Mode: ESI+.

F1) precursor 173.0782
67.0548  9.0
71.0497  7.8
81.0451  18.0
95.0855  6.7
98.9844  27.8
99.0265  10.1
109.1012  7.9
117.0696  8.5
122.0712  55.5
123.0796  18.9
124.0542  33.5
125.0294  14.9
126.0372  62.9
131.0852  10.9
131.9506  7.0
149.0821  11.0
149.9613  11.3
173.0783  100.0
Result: Ion formula C6H14NaO4+; adduct and structure open. Another ion of the same compound would help confirm this. Some main peaks are unassigned, so the spectrum may be mixed. Eluted at 45 s.

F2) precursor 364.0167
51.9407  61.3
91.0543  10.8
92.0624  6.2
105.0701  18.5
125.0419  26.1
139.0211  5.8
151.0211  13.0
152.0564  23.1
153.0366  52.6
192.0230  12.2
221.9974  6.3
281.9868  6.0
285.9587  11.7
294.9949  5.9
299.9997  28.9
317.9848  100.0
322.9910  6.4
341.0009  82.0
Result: Fragments with one fitting formula: 105.0701 C8H9+, 91.0543 C7H7+. Eluted at 45 s.

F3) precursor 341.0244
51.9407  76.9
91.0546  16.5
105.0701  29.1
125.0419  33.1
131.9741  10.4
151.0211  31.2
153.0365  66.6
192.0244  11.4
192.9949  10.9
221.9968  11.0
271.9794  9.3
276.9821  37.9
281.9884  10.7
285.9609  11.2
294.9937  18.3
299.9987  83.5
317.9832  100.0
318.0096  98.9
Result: Fragments with one fitting formula: 105.0701 C8H9+, 91.0546 C7H7+. Commonly read as 91.0546 (benzyl or tropylium), though other structures fit. Eluted at 45 s.

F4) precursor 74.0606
56.0502  28.7 (C3H6N+)
57.0342  16.1 (C3H5O+)
57.0453  3.2
57.0706  2.1
69.6638  1.4
74.0605  100.0 (precursor)
Result: Best ion formula, uncertain: C3H8NO+. Eluted at 47 s.
Ranked candidates for C3H7NO [M+H]+: 2-aminoprop-2-en-1-ol, C=C(N)CO (15%); N-Methylacetamide, CNC(C)=O (11%); Propanamide, CCC(N)=O (9%); 3-aminoprop-2-en-1-ol, NC=CCO (8%); Aminoacetone, CC(=O)CN (7%); not listed (50%)

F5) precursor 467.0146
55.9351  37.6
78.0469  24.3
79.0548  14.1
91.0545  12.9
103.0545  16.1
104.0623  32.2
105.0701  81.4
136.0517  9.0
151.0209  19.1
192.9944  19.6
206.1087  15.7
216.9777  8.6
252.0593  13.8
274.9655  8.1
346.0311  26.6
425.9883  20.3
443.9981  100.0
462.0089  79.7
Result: Probably not a sample metabolite as such: iron adduct ion, FeC17H17NO11+. Eluted at 47 s.

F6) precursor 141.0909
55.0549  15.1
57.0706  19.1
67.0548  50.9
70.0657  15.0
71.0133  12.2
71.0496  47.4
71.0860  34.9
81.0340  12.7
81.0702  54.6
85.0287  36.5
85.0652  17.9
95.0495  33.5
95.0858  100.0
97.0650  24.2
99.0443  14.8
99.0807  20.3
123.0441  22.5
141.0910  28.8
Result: Precursor loses CH2O2 to 95.0858, C2H6O to 95.0495, C4H8 to 85.0287, C2H4O2 to 81.0702. Fragments with one fitting formula: 99.0807 C6H11O+, 99.0443 C5H7O2+, 97.0650 C6H9O+, 95.0858 C7H11+, 95.0495 C6H7O+, 85.0652 C5H9O+, 85.0287 C4H5O2+, 81.0702 C6H9+, 81.0340 C5H5O+, 71.0860 C5H11+, 71.0496 C4H7O+, 71.0133 C3H3O2+, 70.0657 C4H8N+, 67.0548 C5H7+, 57.0706 C4H9+, 55.0549 C4H7+. Commonly read as 70.0657 (proline immonium), though other structures fit. Eluted at 47 s.

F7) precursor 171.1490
55.0549  45.3 (C4H7+)
67.0548  12.1 (C5H7+)
69.0704  40.0 (C5H9+)
71.0497  12.1 (C4H7O+)
72.0449  100.0 (C3H6NO+)
79.0547  17.4 (C6H7+)
81.0704  11.8 (C6H9+)
83.0496  15.5 (C5H7O+)
83.0859  37.7 (C6H11+)
89.0713  96.6 (C3H9N2O+)
93.0702  19.9 (C7H9+)
95.0858  16.5 (C7H11+)
97.0653  21.6 (C6H9O+)
107.0857  21.6 (C8H11+)
125.0965  12.2 (C8H13O+)
135.1168  11.6
153.0907  11.2
171.1491  92.2 (precursor)
Result: C9H19N2O+; most likely C9H18N2O as [M+H]+. No structure assigned. A better scan would help confirm this. Eluted at 48 s.
Ranked candidates for C9H18N2O [M+H]+: 3-Cyclohexyl-1,1-dimethylurea, CN(C)C(=O)NC1CCCCC1 (31%); not listed (69%)

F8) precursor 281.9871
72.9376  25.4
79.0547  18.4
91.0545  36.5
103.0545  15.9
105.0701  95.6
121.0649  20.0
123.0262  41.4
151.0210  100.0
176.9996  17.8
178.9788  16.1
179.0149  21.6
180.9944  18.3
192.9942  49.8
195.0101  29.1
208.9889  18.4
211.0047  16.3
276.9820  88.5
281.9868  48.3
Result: Probably not a sample metabolite as such: iron adduct ion, FeC10H12NO3S+. Eluted at 48 s.

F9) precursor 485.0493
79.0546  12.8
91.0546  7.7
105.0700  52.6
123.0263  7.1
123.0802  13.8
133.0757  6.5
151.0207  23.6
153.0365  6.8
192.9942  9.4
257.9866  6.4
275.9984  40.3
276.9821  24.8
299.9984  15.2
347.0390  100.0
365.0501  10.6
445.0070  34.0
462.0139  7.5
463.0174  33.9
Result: Fragments with one fitting formula: 105.0700 C8H9+, 91.0546 C7H7+, 79.0546 C6H7+. Eluted at 48 s.

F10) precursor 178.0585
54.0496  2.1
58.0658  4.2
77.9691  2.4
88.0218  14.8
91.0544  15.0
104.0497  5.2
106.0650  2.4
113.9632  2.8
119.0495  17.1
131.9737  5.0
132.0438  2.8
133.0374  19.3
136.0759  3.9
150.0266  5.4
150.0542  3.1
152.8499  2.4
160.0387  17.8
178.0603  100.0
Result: Ion formula C6H9N3NaO2+; adduct and structure open. A better scan would help confirm this. Eluted at 48 s.

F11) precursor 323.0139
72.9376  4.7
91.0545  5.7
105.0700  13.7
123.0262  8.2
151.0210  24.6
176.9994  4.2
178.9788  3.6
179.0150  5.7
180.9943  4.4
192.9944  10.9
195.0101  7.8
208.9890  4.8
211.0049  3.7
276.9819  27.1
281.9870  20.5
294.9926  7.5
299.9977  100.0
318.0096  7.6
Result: Probably not a sample metabolite as such: iron adduct ion, FeC12H15N2O3S+. Eluted at 49 s.

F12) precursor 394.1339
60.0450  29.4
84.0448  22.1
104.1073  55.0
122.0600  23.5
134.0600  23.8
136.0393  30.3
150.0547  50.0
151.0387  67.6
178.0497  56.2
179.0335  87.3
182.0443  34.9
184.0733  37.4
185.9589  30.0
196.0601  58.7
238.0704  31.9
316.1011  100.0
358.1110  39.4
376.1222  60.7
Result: Fragments with one fitting formula: 122.0600 C7H8NO+, 104.1073 C5H14NO+, 84.0448 C4H6NO+, 60.0450 C2H6NO+. Commonly read as 104.1073 (choline), 84.0448 (glutamate or glutamine fragment), though other structures fit. Eluted at 50 s.

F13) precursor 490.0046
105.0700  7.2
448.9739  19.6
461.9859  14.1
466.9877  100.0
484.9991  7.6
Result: Reads as inorganic or metal-containing ion. Eluted at 50 s.

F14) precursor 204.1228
60.0814  12.8 (C3H10N+)
84.0448  7.6 (C4H6NO+)
85.0288  100.0 (C4H5O2+)
105.0701  3.5
126.0551  8.7 (C6H8NO2+)
138.0548  8.5 (C7H8NO2+)
144.0653  3.3
145.0494  9.5 (C6H9O4+)
181.0158  4.5
204.1224  29.9 (precursor)
Result: [M]+ of C9H18NO4; a weak lead is Acetylcarnitine, CC(=O)OC(CC(=O)O)C[N+](C)(C)C or something close to it. Eluted at 51 s.
Ranked candidates for C9H18NO4 [M+H]+: Acetylcarnitine, CC(=O)OC(CC(=O)O)C[N+](C)(C)C (30%); not listed (70%)

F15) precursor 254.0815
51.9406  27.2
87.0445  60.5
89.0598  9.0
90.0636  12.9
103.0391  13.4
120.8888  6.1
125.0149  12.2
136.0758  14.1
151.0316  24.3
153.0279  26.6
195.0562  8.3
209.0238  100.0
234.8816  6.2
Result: Precursor loses C2H7N to 209.0238. Fragments with one fitting formula: 103.0391 C4H7O3+, 89.0598 C4H9O2+, 87.0445 C4H7O2+. Formula candidates: C15H12NO3+ (score 0.35, explains 48%). Eluted at 51 s.

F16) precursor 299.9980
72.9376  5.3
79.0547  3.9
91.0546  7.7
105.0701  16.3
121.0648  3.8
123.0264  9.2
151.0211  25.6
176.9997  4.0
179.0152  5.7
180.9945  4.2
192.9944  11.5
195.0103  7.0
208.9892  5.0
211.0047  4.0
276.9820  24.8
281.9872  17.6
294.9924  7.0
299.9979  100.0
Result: Probably not a sample metabolite as such: iron adduct ion, FeC10H14NO4S+. Eluted at 51 s.

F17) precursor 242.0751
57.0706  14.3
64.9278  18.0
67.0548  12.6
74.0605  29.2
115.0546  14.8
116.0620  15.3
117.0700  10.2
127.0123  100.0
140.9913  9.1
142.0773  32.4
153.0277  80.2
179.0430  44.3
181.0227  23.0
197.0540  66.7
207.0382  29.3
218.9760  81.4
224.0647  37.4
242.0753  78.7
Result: Precursor loses H2O to 224.0647, H2O + NH3 to 207.0382, CH3NO to 197.0540. Fragments with one fitting formula: 115.0546 C9H7+, 74.0605 C3H8NO+. Eluted at 51 s.

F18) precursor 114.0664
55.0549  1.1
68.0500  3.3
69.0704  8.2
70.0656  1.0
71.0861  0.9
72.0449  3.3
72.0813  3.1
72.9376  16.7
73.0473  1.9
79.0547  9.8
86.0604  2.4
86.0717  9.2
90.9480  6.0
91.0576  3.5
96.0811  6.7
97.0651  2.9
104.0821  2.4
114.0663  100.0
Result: Ion formula C4H8N3O+; adduct and structure open. Eluted at 52 s.

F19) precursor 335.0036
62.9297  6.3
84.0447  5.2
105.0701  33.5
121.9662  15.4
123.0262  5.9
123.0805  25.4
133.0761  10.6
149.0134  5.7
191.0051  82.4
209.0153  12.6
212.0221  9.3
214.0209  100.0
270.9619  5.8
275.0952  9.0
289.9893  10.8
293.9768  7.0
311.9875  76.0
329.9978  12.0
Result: Probably not a sample metabolite as such: calcium adduct ion, CaC15H9N3O2S+. Eluted at 52 s.

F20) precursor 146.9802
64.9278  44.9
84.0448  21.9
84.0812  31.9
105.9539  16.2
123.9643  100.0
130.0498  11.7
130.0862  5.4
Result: Reads as inorganic or metal-containing ion. Eluted at 53 s.

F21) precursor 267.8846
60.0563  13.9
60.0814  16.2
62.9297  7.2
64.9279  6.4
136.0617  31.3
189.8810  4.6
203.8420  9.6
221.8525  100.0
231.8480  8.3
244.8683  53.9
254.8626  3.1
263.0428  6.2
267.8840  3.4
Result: Reads as inorganic or metal-containing ion. Eluted at 55 s.

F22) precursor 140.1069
56.0501  7.1 (C3H6N+)
67.0550  3.8
70.0656  6.5 (C4H8N+)
79.0546  4.4 (C6H7+)
80.0499  5.1 (C5H6N+)
80.9455  8.1
81.0576  9.3
94.0654  10.2 (C6H8N+)
98.0603  100.0 (C5H8NO+)
107.0855  4.7
108.0810  69.5 (C7H10N+)
111.9683  4.6
112.0395  9.3
112.0758  10.9 (C6H10NO+)
116.9659  32.7
122.0964  4.5 (C8H12N+)
123.1042  8.4
140.1068  73.7 (precursor)
Result: C8H14NO+; most likely C8H13NO as [M+H]+. No structure assigned. Eluted at 56 s.
Ranked candidates for C8H13NO [M+H]+: CC1=CC(=NO)C(C)CC1 (in silico) (7%); N-(3,5-dimethylcyclohex-2-en-1-ylidene)hydroxylamine, CC1=CC(=NO)CC(C)C1 (4%); CC1=CC=CC(C)(C)N1O (in silico) (4%); not listed (85%)

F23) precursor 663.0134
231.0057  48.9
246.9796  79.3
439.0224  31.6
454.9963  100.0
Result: Formula candidates: C28H17NaO16P+ (score 0.35, explains 100%); C23H21O19P2+ (score 0.17, explains 100%). Eluted at 56 s.

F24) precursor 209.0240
57.0706  45.9 (C4H9+)
62.9297  29.4
67.0549  35.3 (C5H7+)
69.0705  32.2 (C5H9+)
79.0546  43.4 (C6H7+)
81.0704  36.0 (C6H9+)
91.0543  36.9 (C7H7+)
93.0701  46.0 (C7H9+)
94.0655  41.3
95.0496  28.3 (C6H7O+)
95.0856  37.6
103.0544  100.0 (C8H7+)
105.0702  61.2 (C8H9+)
107.0859  46.1
121.1011  37.6
131.0492  67.4
146.0597  46.3
186.0101  36.4
Result: C8H10NaO3S+; most likely C8H10O3S as [M+Na]+. No structure assigned. Another ion of the same compound would help confirm this. Eluted at 56 s.

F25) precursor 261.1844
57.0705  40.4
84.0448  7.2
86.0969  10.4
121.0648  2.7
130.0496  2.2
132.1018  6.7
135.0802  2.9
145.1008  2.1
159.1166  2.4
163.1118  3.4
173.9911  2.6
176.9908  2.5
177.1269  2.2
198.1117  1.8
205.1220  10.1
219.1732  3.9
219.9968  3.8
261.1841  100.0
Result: Precursor loses C4H8 to 205.1220. Fragments with one fitting formula: 163.1118 C11H15O+, 159.1166 C12H15+, 145.1008 C11H13+, 121.0648 C8H9O+, 86.0969 C5H12N+, 57.0705 C4H9+. Commonly read as 86.0969 (leucine or isoleucine immonium), though other structures fit. Eluted at 60 s.

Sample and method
MS platform: q-exactive plus
Run type: pooled QC
Data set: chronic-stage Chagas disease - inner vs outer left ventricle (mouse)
Keywords: Chagas disease, chronic-stage, mouse model, chemical cartography, left ventricle, spatial mapping
